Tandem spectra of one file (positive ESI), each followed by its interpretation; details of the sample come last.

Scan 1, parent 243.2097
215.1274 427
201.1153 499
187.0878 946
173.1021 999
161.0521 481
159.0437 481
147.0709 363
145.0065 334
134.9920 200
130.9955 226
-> Composition C18H27+; not identified further. A better scan would help confirm this. Some main peaks are unassigned, so the spectrum may be mixed. RT 1168 s.

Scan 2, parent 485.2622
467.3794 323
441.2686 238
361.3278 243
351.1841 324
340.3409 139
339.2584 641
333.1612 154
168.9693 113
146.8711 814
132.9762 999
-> Ion formula probably C23H43NaO7P+. Another ion of the same compound would help confirm this. RT 1207 s.

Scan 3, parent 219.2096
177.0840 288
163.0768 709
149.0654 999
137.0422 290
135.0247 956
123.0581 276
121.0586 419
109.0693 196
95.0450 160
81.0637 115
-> Composition C16H27+; not identified further. A better scan would help confirm this. Some main peaks are unassigned, so the spectrum may be mixed. RT 1187 s.

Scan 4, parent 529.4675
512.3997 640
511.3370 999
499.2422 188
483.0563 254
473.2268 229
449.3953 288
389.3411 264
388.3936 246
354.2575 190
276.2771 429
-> Ion formula probably C32H62N2NaO2+. Another ion of the same compound would help confirm this. RT 1189 s.

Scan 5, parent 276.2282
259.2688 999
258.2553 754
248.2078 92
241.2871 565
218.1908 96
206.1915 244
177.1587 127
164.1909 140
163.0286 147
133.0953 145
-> Composition C16H31NNaO+; not identified further. Another ion of the same compound would help confirm this. Some main peaks are unassigned, so the spectrum may be mixed. RT 1184 s.

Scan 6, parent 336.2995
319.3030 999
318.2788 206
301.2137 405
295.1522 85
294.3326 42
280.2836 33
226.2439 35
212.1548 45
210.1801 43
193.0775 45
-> Ion formula probably C20H38N3O+. A better scan would help confirm this. Some main peaks are unassigned, so the spectrum may be mixed. RT 1172 s.

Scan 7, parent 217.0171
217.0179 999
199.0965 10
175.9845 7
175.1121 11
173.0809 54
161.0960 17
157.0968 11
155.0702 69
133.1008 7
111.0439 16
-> Low-mass fragments fit 111.0439 C6H7O2+. Formula: undetermined. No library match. RT 1201 s.

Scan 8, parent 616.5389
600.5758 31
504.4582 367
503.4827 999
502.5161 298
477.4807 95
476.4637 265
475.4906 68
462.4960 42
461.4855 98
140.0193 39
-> Reads as inorganic or metal-containing ion. A better scan would help confirm this. Confidence 0.78. RT 1165 s.

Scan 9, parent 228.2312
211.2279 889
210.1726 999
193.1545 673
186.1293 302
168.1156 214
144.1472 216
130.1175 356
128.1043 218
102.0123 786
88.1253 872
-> Ion formula probably C14H30NO+. Some main peaks are unassigned, so the spectrum may be mixed. RT 1176 s.

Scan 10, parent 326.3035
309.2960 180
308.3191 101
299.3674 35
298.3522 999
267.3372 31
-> Ion formula probably C20H40NO2+. Some main peaks are unassigned, so the spectrum may be mixed. RT 1156 s.

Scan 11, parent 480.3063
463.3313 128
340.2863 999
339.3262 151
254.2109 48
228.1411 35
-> Ion formula probably C23H47NO7P+. A better scan would help confirm this. RT 1182 s.

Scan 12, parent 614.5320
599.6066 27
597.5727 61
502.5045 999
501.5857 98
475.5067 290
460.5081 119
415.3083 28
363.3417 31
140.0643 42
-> Ion formula probably C36H72NO6+. A better scan would help confirm this. RT 1185 s.

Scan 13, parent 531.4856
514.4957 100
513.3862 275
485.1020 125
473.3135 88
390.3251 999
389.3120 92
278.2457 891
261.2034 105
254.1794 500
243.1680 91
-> Ion formula probably C34H63N2O2+. Another ion of the same compound would help confirm this. RT 1195 s.

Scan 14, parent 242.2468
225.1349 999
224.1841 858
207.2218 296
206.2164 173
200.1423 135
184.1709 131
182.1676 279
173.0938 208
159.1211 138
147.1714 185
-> Ion formula probably C15H32NO+. Some main peaks are unassigned, so the spectrum may be mixed. RT 1200 s.

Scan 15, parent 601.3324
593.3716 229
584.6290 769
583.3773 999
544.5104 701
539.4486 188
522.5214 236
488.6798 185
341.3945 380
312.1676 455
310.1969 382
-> Ion formula probably C27H54O12P+. A better scan would help confirm this. Some main peaks are unassigned, so the spectrum may be mixed. RT 1206 s.

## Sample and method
Organism or sample type: Homo sapiens
MS platform: LTQ Orbitrap Velos
Time: 7 hours
Treatment: icMERS-CoV infection
Method: lipidomics, positive mode
Material: Calu-3 2B4 cells
Dataset: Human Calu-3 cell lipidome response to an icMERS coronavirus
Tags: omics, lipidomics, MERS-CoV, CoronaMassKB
